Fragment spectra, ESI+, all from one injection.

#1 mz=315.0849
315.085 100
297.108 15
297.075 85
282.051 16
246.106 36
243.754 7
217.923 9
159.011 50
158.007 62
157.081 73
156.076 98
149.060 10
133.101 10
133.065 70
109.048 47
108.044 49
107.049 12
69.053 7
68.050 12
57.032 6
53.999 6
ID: Ion formula probably C17H15O6+. A better scan would help confirm this. Retention time: 3.6 min.

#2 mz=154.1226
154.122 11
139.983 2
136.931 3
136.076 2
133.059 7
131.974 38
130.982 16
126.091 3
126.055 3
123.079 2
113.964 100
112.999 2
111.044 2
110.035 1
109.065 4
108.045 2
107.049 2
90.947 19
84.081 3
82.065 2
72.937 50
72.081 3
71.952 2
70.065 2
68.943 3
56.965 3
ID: Ion formula probably C9H16NO+. This ion alone may not settle the call. Much of the strong signal is not assigned to this ion. Retention time: 0.5 min.

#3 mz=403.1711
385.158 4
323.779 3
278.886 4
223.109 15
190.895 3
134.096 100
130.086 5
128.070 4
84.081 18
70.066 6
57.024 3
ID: Losses from the precursor: C6H12O6 to 223.109. Low-mass fragments fit 134.096 C9H12N+, 84.081 C5H10N+, 70.066 C4H8N+. Retention time: 0.5 min.

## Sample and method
Sample origin: Mus musculus
Mass spectrometer: Q Exactive
Study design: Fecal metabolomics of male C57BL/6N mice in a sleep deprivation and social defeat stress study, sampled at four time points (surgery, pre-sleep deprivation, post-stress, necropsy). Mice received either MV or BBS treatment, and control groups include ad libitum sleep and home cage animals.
Sample: latitude and longitude as deposited: 42.06 N, 87.67 W; strain: C57BL/6N; treatment: MV; time: post stress; method: C18 reverse phase, positive mode, Q Exactive; material: stool; extract: methanol-water (1:1); sleep: ad libitum
Dataset: ONR Primary - Stool
